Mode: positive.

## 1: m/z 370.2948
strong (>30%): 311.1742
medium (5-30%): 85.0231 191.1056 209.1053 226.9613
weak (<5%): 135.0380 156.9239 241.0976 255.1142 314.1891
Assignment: Ion formula probably C21H40NO4+. A better scan would help confirm this. Some main peaks are unassigned, so the spectrum may be mixed. It comes off at 5.1 min.

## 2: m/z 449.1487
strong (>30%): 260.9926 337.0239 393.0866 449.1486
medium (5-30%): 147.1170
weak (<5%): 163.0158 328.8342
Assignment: Neutral losses: C4H8 to 393.0866. By mass alone: 147.1170 C11H15+. Candidate ion formulas, none certain: C19H31O8P2+ (87% of fragment height); C24H27NaO5P+ (87% of fragment height). It comes off at 5.1 min.

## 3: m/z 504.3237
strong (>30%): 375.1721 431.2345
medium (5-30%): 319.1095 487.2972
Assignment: Ion formula probably C29H47NO4P+. It comes off at 5.0 min.
Annotated peaks: m/z 319.1095 C17H20O4P+ loss of C12H27N | m/z 375.1721 C21H28O4P+ loss of C8H19N | m/z 431.2345 C25H36O4P+ loss of C4H11N | m/z 487.2972 C29H44O4P+ loss of NH3
Chance of each structure for C29H43O4P [M+NH4]+: CC(C)(C)c1cc2c(c(C(C)(C)C)c1)OP(=O)(O)Oc1c(cc(C(C)(C)C)cc1C(C)(C)C)C2, p=0.47 | something else, p=0.53

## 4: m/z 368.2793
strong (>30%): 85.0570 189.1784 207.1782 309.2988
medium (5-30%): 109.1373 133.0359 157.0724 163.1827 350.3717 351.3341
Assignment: The ion is C21H38NO4+. A better scan would help confirm this. Some main peaks are unassigned, so the spectrum may be mixed. It comes off at 4.3 min.

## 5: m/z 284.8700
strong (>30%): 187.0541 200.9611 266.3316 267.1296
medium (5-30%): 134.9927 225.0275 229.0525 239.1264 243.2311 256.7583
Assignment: Likely inorganic or metal-containing ion. A better scan would help confirm this. It comes off at 4.1 min.

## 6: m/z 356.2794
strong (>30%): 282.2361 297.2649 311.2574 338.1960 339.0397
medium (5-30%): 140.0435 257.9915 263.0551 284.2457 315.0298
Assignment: Ion formula probably C20H38NO4+. Some main peaks are unassigned, so the spectrum may be mixed. It comes off at 4.0 min.

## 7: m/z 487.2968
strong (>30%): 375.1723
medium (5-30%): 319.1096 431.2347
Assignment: Tentatively CC(C)(C)c1cc2c(c(C(C)(C)C)c1)OP(=O)(O)Oc1c(cc(C(C)(C)C)cc1C(C)(C)C)C2 (C29H43O4P, [M+H]+). Class: Organic phosphoric acids and derivatives. It comes off at 5.4 min.
Annotated peaks: m/z 319.1096 C17H20O4P+ loss of C12H24 | m/z 375.1723 C21H28O4P+ loss of C8H16 | m/z 431.2347 C25H36O4P+ loss of C4H8
Chance of each structure for C29H43O4P [M+H]+: CC(C)(C)c1cc2c(c(C(C)(C)C)c1)OP(=O)(O)Oc1c(cc(C(C)(C)C)cc1C(C)(C)C)C2, p=0.53 | CC(C)(C)c1ccc2c(C(C)(C)C)c1Cc1c(C(C)(C)C)ccc(c1C(C)(C)C)OP(=O)(O)O2, p=0.04 | COP1(=O)Oc2c(cc(C(C)(C)C)cc2C(C)(C)C)-c2cc(C(C)(C)C)cc(C(C)(C)C)c2O1, p=0.04 | CC(C)(C)c1cc2c(c(C(C)(C)C)c1)Cc1c(cc(C(C)(C)C)cc1C(C)(C)C)OP(=O)(O)O2, p=0.04 | something else, p=0.35

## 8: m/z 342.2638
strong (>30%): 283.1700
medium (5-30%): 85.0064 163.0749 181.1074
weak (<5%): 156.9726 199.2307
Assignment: Ion formula probably C19H36NO4+. A better scan would help confirm this. Some main peaks are unassigned, so the spectrum may be mixed. It comes off at 3.8 min.

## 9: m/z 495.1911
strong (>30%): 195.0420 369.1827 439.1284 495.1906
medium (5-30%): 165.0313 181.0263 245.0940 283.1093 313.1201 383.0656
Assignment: Neutral losses: C4H8 to 439.1284. Candidate ion formulas, none certain: C21H37O9P2+ (96% of fragment height). It comes off at 4.6 min.

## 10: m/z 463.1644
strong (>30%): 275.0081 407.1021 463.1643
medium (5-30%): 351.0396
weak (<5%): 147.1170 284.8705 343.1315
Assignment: Neutral losses: C4H8 to 407.1021. Candidate ion formulas, none certain: C20H33O8P2+ (91% of fragment height). It comes off at 4.5 min.

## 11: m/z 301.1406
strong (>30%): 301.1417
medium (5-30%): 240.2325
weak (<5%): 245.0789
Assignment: The ion is C16H22NaO4+. Another ion of the same compound would help confirm this. It comes off at 6.6 min.

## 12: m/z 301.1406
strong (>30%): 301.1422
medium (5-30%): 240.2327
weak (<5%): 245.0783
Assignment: The ion is C16H22NaO4+. Another ion of the same compound would help confirm this. It comes off at 6.1 min.

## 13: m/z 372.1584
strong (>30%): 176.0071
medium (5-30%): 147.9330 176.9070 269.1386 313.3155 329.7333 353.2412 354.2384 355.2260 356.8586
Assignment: Ion formula probably C19H23ClN5O+. A better scan would help confirm this. Some main peaks are unassigned, so the spectrum may be mixed. It comes off at 3.8 min.

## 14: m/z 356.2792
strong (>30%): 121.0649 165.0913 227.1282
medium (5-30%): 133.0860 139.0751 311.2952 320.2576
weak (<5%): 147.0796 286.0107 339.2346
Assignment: Tentatively CC(C)(C)CC(C)(C)c1ccc(OCCOCCOCCO)cc1 (C20H34O4, [M+NH4]+). Class: Benzene and substituted derivatives. It comes off at 6.5 min.
Annotated peaks: m/z 121.0649 C8H9O+ | m/z 139.0751 C8H11O2+ | m/z 165.0913 C10H13O2+ loss of C10H25NO2 | m/z 227.1282 C12H19O4+ loss of C8H19N | m/z 320.2576 C20H34NO2+ loss of 2 H2O
Chance of each structure for C20H34O4 [M+NH4]+: CC(C)(C)CC(C)(C)c1ccc(OCCOCCOCCO)cc1, p=0.64 | CCCCCC(C)(C)c1ccc(OCCOCCOCCO)cc1, p=0.06 | something else, p=0.30

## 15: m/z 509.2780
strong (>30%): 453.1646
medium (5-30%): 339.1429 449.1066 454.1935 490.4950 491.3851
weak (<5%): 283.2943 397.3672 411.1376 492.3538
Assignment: The ion is C29H43NaO4P+. Another ion of the same compound would help confirm this. It comes off at 6.1 min.

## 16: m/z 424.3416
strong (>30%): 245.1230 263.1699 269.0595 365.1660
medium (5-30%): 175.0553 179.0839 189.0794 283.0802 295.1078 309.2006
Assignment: Ion formula probably C25H46NO4+. Some main peaks are unassigned, so the spectrum may be mixed. It comes off at 6.6 min.

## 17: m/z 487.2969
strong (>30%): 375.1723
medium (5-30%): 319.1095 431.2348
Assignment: Tentatively CC(C)(C)c1cc2c(c(C(C)(C)C)c1)OP(=O)(O)Oc1c(cc(C(C)(C)C)cc1C(C)(C)C)C2 (C29H43O4P, [M+H]+). Class: Organic phosphoric acids and derivatives. It comes off at 5.0 min.
Annotated peaks: m/z 319.1095 C17H20O4P+ loss of C12H24 | m/z 375.1723 C21H28O4P+ loss of C8H16 | m/z 431.2348 C25H36O4P+ loss of C4H8
Chance of each structure for C29H43O4P [M+H]+: CC(C)(C)c1cc2c(c(C(C)(C)C)c1)OP(=O)(O)Oc1c(cc(C(C)(C)C)cc1C(C)(C)C)C2, p=0.54 | CC(C)(C)c1ccc2c(C(C)(C)C)c1Cc1c(C(C)(C)C)ccc(c1C(C)(C)C)OP(=O)(O)O2, p=0.04 | COP1(=O)Oc2c(cc(C(C)(C)C)cc2C(C)(C)C)-c2cc(C(C)(C)C)cc(C(C)(C)C)c2O1, p=0.04 | CC(C)(C)c1cc2c(c(C(C)(C)C)c1)Cc1c(cc(C(C)(C)C)cc1C(C)(C)C)OP(=O)(O)O2, p=0.04 | something else, p=0.34

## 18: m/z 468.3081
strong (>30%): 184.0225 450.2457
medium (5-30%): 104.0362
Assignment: The ion is C22H47NO7P+. A better scan would help confirm this. Some main peaks are unassigned, so the spectrum may be mixed. It comes off at 6.3 min.

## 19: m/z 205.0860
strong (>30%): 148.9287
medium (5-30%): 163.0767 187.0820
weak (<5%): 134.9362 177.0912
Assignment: The ion is C12H13O3+. May be an in-source fragment. Some main peaks are unassigned, so the spectrum may be mixed. It comes off at 4.6 min.

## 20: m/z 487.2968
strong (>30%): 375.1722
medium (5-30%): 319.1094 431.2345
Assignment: Tentatively CC(C)(C)c1cc2c(c(C(C)(C)C)c1)OP(=O)(O)Oc1c(cc(C(C)(C)C)cc1C(C)(C)C)C2 (C29H43O4P, [M+H]+). Class: Organic phosphoric acids and derivatives. It comes off at 5.8 min.
Annotated peaks: m/z 319.1094 C17H20O4P+ loss of C12H24 | m/z 375.1722 C21H28O4P+ loss of C8H16 | m/z 431.2345 C25H36O4P+ loss of C4H8
Chance of each structure for C29H43O4P [M+H]+: CC(C)(C)c1cc2c(c(C(C)(C)C)c1)OP(=O)(O)Oc1c(cc(C(C)(C)C)cc1C(C)(C)C)C2, p=0.54 | CC(C)(C)c1ccc2c(C(C)(C)C)c1Cc1c(C(C)(C)C)ccc(c1C(C)(C)C)OP(=O)(O)O2, p=0.04 | COP1(=O)Oc2c(cc(C(C)(C)C)cc2C(C)(C)C)-c2cc(C(C)(C)C)cc(C(C)(C)C)c2O1, p=0.04 | CC(C)(C)c1cc2c(c(C(C)(C)C)c1)Cc1c(cc(C(C)(C)C)cc1C(C)(C)C)OP(=O)(O)O2, p=0.04 | something else, p=0.34

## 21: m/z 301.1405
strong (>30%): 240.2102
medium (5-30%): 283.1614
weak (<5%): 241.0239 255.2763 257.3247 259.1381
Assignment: Ion formula probably C16H22NaO4+. Some main peaks are unassigned, so the spectrum may be mixed. It comes off at 4.6 min.

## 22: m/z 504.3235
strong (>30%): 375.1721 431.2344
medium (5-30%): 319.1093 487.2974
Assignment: Ion formula probably C29H47NO4P+. It comes off at 5.6 min.
Annotated peaks: m/z 319.1093 C17H20O4P+ loss of C12H27N | m/z 375.1721 C21H28O4P+ loss of C8H19N | m/z 431.2344 C25H36O4P+ loss of C4H11N | m/z 487.2974 C29H44O4P+ loss of NH3
Chance of each structure for C29H43O4P [M+NH4]+: CC(C)(C)c1cc2c(c(C(C)(C)C)c1)OP(=O)(O)Oc1c(cc(C(C)(C)C)cc1C(C)(C)C)C2, p=0.47 | something else, p=0.53

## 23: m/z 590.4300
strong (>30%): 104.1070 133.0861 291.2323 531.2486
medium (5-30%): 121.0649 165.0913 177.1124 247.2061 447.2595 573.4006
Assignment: By mass alone: 165.0913 C10H13O2+, 133.0861 C6H13O3+, 121.0649 C8H9O+, 104.1070 C5H14NO+. Commonly read as 133.0861 (polyethylene glycol unit), 104.1070 (choline), though other structures fit. It comes off at 6.7 min.

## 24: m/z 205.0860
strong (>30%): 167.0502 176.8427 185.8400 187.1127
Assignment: Ion formula probably C12H13O3+. A better scan would help confirm this. It comes off at 3.8 min.

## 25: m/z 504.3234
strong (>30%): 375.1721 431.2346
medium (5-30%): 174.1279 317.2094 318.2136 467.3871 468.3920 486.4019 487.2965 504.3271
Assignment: Ion formula probably C29H47NO4P+. It comes off at 6.3 min.
Annotated peaks: m/z 174.1279 C12H16N+ | m/z 375.1721 C21H28O4P+ loss of C8H19N | m/z 431.2346 C25H36O4P+ loss of C4H11N | m/z 487.2965 C29H44O4P+ loss of NH3 | m/z 504.3271 C29H47NO4P+ (precursor)
Chance of each structure for C29H43O4P [M+NH4]+: CC(C)(C)c1cc2c(c(C(C)(C)C)c1)OP(=O)(O)Oc1c(cc(C(C)(C)C)cc1C(C)(C)C)C2, p=0.47 | something else, p=0.53

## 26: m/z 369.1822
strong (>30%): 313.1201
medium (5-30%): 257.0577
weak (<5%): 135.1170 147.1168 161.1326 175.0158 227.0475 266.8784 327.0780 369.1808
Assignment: Ion formula probably C21H25N2O4+. A better scan would help confirm this. It comes off at 4.9 min.

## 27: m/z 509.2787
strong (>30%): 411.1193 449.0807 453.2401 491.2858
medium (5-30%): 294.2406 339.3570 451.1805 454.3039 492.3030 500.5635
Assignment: Ion formula probably C29H43NaO4P+. Another ion of the same compound would help confirm this. Some main peaks are unassigned, so the spectrum may be mixed. It comes off at 5.3 min.

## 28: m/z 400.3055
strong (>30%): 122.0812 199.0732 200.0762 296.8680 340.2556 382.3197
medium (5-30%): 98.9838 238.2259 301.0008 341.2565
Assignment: Ion formula probably C22H42NO5+. A better scan would help confirm this. It comes off at 6.4 min.

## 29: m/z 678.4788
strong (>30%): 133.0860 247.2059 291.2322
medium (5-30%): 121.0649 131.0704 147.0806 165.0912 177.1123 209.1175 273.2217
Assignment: Tentatively CCCCCCCCCc1ccc(OCCOCCOCCOCCOCCOCCOCCOCCOCCOCCO)cc1 or a related isomer (C35H64O11, [M+NH4]+). Class: Phenol ethers. It comes off at 6.5 min.
Annotated peaks: m/z 121.0649 C8H9O+ | m/z 131.0704 C6H11O3+ | m/z 133.0860 C6H13O3+ | m/z 147.0806 C10H11O+ | m/z 165.0912 C10H13O2+ | m/z 177.1123 C8H17O4+ | m/z 209.1175 C12H17O3+ | m/z 247.2059 C17H27O+ | m/z 273.2217 C19H29O+ | m/z 291.2322 C19H31O2+
Chance of each structure for C35H64O11 [M+NH4]+: CCCCCCCCCc1ccc(OCCOCCOCCOCCOCCOCCOCCOCCOCCOCCO)cc1, p=0.34 | CC(C)CC(C)CC(C)c1ccc(OCCOCCOCCOCCOCCOCCOCCOCCOCCOCCO)cc1, p=0.06 | CCC(C)CCC(CC)c1ccc(OCCOCCOCCOCCOCCOCCOCCOCCOCCOCCO)cc1, p=0.06 | CCCCCCC(C)(C)c1ccc(OCCOCCOCCOCCOCCOCCOCCOCCOCCOCCO)cc1, p=0.04 | CC(C)CCCCCCc1ccc(OCCOCCOCCOCCOCCOCCOCCOCCOCCOCCO)cc1, p=0.03 | something else, p=0.47

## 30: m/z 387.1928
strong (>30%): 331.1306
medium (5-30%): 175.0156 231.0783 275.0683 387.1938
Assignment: Neutral losses: C4H8 to 331.1306. Candidate ion formulas, none certain: C19H32O6P+ (94% of fragment height). If C19H32O6P+: assigned ions: 331.1306 C15H24O6P+, 275.0683 C11H16O6P+, 231.0783 C10H16O4P+, 175.0156 C6H8O4P+. It comes off at 4.7 min.

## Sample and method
MS platform: LTQ Velos ETD
Study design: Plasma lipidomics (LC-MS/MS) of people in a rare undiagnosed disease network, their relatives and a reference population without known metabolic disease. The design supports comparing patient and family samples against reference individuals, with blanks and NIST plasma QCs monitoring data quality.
Method: LC-MS/MS lipidomics positive mode
Run type: pooled QC
Title: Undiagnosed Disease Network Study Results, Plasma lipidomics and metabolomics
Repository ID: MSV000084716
